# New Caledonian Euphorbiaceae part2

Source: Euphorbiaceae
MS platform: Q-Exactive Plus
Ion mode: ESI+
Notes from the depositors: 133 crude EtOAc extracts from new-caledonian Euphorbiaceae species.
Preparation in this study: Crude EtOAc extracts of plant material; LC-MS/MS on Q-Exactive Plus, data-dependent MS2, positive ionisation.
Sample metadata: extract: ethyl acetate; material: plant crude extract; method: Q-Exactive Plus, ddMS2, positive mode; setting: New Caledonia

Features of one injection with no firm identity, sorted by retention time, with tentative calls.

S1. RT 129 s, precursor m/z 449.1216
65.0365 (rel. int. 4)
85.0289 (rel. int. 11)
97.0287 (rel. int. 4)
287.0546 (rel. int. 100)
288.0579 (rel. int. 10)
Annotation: Fragments with one fitting formula: 85.0289 C4H5O2+.

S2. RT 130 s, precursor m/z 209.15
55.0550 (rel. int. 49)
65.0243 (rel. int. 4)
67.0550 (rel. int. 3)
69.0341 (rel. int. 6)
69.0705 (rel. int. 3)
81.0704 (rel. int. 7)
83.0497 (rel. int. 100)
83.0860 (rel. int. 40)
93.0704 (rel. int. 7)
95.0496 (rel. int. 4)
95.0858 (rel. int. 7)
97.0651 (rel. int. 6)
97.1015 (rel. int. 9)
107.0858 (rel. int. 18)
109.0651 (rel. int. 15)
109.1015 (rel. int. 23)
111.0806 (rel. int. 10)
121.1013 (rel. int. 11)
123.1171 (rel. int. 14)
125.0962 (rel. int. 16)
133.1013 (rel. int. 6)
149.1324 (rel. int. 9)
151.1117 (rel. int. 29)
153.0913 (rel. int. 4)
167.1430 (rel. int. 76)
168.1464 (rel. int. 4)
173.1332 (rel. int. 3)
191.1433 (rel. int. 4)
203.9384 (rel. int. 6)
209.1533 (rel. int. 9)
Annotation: Fragments with one fitting formula: 97.1015 C7H13+, 83.0860 C6H11+.

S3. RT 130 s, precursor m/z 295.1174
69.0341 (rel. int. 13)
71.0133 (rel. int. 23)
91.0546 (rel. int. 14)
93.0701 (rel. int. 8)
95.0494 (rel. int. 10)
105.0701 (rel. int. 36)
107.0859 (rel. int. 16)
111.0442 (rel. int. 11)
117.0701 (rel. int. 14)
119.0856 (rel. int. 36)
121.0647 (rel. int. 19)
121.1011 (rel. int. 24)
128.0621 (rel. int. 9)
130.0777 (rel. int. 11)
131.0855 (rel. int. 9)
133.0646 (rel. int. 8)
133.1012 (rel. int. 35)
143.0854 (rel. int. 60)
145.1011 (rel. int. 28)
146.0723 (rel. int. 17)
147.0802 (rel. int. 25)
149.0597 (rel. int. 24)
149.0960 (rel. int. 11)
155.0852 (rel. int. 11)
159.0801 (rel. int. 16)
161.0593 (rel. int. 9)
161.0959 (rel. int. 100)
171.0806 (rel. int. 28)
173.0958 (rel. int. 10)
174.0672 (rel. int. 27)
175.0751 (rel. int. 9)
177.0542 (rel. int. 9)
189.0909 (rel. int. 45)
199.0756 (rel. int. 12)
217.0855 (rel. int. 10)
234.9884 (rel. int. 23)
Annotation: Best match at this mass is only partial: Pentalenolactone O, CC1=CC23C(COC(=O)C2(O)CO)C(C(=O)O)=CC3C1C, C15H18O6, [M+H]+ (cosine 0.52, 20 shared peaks). Fragments with one fitting formula: 161.0959 C11H13O+, 149.0960 C10H13O+, 147.0802 C10H11O+, 145.1011 C11H13+, 143.0854 C11H11+, 133.1012 C10H13+, 133.0646 C9H9O+, 131.0855 C10H11+, 121.1011 C9H13+, 121.0647 C8H9O+, 119.0856 C9H11+, 117.0701 C9H9+, 111.0442 C6H7O2+, 107.0859 C8H11+, 105.0701 C8H9+, 95.0494 C6H7O+, 93.0701 C7H9+, 91.0546 C7H7+, 71.0133 C3H3O2+, 69.0341 C4H5O+.

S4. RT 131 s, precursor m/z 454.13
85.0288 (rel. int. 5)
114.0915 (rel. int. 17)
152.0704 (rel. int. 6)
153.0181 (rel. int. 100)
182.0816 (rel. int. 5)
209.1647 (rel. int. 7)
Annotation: Fragments with one fitting formula: 152.0704 C8H10NO2+, 114.0915 C6H12NO+.

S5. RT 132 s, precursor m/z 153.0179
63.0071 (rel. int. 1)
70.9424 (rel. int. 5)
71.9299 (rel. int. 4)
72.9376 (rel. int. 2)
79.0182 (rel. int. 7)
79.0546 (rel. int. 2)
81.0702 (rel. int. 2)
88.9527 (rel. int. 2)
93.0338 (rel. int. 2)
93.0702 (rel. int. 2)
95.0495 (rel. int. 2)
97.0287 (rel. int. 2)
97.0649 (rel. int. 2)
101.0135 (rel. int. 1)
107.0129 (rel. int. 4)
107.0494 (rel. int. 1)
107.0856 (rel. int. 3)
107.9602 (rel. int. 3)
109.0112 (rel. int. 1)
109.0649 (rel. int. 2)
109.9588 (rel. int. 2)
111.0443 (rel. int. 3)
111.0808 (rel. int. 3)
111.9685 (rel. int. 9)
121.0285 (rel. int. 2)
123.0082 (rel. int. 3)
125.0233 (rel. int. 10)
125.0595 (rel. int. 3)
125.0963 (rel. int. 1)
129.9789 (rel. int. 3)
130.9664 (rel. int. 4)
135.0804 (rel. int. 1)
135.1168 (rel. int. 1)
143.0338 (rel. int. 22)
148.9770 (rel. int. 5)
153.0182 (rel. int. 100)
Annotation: Fragments with one fitting formula: 125.0233 C6H5O3+, 97.0287 C5H5O2+, 93.0338 C6H5O+, 79.0182 C5H3O+.

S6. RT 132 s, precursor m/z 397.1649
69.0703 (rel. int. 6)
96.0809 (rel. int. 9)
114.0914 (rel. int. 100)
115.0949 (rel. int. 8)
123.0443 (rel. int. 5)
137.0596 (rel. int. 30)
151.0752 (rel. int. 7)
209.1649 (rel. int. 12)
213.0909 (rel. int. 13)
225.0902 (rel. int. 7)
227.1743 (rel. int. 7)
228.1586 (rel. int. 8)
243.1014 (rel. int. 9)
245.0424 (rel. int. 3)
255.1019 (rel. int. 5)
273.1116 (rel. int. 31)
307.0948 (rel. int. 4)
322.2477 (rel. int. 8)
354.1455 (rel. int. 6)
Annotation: Fragments with one fitting formula: 123.0443 C7H7O2+, 114.0914 C6H12NO+, 96.0809 C6H10N+, 69.0703 C5H9+.

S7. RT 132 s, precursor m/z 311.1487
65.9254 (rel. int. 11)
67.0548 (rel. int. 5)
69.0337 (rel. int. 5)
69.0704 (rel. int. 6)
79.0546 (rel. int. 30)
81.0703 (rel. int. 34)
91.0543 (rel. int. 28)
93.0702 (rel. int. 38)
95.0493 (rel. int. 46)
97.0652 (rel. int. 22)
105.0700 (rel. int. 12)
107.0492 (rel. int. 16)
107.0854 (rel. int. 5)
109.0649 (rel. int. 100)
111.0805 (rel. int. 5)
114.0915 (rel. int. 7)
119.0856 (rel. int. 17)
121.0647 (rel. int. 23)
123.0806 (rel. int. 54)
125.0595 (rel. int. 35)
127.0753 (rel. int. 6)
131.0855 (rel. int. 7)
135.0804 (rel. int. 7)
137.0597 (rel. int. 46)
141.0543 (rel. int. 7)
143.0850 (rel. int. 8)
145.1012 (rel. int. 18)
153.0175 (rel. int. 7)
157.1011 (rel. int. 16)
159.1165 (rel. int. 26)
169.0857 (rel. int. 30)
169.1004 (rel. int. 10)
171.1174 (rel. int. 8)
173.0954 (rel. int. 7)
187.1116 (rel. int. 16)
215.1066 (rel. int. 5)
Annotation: Fragments with one fitting formula: 171.1174 C13H15+, 159.1165 C12H15+, 157.1011 C12H13+, 145.1012 C11H13+, 135.0804 C9H11O+, 131.0855 C10H11+, 127.0753 C7H11O2+, 125.0595 C7H9O2+, 123.0806 C8H11O+, 121.0647 C8H9O+, 119.0856 C9H11+, 114.0915 C6H12NO+, 111.0805 C7H11O+, 109.0649 C7H9O+, 107.0854 C8H11+, 107.0492 C7H7O+, 105.0700 C8H9+, 97.0652 C6H9O+, 95.0493 C6H7O+, 93.0702 C7H9+, 91.0543 C7H7+, 81.0703 C6H9+, 79.0546 C6H7+, 69.0704 C5H9+, 69.0337 C4H5O+, 67.0548 C5H7+. Possible markers: 91.0543 (benzyl or tropylium).

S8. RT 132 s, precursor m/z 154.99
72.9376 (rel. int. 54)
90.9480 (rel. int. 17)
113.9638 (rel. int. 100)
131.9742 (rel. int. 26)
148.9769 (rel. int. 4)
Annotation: Likely inorganic or metal-containing ion. (p = 0.80)

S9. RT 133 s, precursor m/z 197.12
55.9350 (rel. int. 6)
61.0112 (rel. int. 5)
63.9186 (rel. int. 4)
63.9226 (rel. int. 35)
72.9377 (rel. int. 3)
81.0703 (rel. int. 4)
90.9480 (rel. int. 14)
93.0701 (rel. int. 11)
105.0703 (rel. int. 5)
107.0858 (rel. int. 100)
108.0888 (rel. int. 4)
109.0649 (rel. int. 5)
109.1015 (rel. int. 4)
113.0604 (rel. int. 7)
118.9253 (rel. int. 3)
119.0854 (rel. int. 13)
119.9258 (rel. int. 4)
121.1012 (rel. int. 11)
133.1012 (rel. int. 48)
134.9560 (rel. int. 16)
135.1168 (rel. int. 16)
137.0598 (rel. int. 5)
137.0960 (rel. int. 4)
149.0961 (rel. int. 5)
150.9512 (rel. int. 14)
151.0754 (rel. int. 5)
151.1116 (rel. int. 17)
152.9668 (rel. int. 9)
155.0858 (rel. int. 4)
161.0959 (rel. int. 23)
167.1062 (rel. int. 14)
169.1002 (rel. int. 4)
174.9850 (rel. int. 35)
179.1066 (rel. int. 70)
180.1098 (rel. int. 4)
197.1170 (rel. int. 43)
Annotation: No annotation.

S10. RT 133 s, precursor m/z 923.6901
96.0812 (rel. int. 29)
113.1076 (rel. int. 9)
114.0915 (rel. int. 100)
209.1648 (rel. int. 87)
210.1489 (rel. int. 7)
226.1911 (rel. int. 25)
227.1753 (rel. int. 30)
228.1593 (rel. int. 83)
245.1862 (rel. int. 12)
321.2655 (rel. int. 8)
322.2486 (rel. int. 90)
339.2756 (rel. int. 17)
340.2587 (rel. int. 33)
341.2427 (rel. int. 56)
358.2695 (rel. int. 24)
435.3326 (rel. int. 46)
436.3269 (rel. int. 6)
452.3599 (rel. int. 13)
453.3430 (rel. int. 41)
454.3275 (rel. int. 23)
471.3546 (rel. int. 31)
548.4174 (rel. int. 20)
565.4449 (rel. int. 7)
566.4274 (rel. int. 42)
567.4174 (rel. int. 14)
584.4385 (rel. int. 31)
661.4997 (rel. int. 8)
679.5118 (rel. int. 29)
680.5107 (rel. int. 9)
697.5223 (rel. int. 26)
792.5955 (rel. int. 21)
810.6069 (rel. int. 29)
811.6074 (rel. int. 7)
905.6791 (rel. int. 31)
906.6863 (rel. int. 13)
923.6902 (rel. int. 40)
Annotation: Fragments with one fitting formula: 114.0915 C6H12NO+, 113.1076 C6H13N2+, 96.0812 C6H10N+.

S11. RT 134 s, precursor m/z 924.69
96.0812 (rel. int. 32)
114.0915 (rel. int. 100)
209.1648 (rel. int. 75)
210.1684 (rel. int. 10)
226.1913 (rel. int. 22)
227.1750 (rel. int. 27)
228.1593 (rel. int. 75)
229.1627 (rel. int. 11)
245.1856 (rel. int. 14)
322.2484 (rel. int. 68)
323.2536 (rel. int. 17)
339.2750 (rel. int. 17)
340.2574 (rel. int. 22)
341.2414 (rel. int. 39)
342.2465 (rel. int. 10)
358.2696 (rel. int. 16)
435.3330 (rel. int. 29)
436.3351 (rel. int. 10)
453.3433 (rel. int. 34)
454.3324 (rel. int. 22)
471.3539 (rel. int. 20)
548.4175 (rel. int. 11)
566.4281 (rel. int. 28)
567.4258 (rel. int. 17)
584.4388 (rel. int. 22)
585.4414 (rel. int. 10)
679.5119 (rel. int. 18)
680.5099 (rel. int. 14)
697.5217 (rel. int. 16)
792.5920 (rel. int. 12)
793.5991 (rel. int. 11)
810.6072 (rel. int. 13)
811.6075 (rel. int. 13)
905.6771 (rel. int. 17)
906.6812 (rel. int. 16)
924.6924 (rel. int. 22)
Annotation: Likely formula C48H90N8O9 ([M+H]+, ion C48H91N8O9+). What was isolated is the M+1 isotope of that ion. (p = 0.77)

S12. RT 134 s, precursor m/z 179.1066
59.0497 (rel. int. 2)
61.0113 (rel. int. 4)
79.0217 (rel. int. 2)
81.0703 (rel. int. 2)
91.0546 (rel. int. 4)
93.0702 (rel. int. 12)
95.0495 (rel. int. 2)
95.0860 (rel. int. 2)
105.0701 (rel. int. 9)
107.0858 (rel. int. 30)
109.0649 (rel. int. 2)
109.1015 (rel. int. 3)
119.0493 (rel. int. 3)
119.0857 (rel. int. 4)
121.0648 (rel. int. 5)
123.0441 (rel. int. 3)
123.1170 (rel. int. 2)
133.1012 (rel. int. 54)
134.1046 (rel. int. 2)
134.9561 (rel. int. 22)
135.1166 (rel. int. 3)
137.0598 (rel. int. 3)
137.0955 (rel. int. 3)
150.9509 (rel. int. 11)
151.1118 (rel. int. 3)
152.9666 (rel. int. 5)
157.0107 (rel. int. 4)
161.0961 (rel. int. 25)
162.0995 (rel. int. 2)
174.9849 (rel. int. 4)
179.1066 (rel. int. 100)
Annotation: Fragments with one fitting formula: 151.1118 C10H15O+, 135.1166 C10H15+, 133.1012 C10H13+, 123.0441 C7H7O2+, 121.0648 C8H9O+, 119.0857 C9H11+, 109.1015 C8H13+, 107.0858 C8H11+, 105.0701 C8H9+, 93.0702 C7H9+, 91.0546 C7H7+.

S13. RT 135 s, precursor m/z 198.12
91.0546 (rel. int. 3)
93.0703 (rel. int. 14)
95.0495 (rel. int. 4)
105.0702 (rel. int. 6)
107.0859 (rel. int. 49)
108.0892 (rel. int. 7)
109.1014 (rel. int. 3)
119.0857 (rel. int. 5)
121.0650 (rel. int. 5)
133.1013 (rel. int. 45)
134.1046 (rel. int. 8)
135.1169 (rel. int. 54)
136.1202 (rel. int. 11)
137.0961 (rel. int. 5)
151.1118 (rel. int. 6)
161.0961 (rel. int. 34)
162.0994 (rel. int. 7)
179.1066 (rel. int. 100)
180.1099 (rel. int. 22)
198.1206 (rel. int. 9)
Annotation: [M+H]+ of C11H16O3, probably Loliolide, CC1(C)CC(O)CC2(C)OC(=O)C=C12. Likely class: Benzofurans. What was isolated is the M+1 isotope of that ion. (p = 0.79)

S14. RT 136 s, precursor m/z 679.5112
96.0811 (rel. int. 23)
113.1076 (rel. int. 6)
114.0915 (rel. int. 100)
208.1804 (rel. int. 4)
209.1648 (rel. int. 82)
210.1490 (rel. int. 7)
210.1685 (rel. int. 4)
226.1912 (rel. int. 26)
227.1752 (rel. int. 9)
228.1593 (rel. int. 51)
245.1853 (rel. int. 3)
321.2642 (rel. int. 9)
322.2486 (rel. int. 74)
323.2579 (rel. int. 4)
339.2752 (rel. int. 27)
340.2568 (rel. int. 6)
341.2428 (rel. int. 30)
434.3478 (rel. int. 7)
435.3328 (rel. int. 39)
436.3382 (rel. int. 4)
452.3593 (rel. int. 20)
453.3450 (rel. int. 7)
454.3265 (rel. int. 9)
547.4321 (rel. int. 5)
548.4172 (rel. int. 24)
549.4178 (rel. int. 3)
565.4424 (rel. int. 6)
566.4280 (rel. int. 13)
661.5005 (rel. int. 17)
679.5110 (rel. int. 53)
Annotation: Fragments with one fitting formula: 114.0915 C6H12NO+, 113.1076 C6H13N2+, 96.0811 C6H10N+.

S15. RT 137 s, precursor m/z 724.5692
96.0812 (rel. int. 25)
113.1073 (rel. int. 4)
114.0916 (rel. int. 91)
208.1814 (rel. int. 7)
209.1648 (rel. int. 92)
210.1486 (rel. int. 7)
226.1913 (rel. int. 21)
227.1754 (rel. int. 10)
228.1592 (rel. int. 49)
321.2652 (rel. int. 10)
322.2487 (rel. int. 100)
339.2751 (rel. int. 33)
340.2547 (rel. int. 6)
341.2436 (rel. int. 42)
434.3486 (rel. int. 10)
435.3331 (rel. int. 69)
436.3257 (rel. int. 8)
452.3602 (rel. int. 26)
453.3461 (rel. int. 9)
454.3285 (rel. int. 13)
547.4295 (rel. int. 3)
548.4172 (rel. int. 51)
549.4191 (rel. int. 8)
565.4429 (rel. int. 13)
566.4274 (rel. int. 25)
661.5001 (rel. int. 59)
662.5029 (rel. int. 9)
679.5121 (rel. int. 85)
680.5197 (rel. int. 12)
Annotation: Fragments with one fitting formula: 114.0916 C6H12NO+, 96.0812 C6H10N+.

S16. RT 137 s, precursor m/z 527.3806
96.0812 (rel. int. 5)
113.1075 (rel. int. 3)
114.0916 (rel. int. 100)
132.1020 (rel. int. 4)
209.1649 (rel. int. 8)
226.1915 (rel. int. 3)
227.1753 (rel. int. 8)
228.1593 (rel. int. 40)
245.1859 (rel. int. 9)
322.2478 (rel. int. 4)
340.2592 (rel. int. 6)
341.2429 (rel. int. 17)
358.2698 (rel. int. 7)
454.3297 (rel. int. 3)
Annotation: Fragments with one fitting formula: 114.0916 C6H12NO+, 96.0812 C6H10N+.
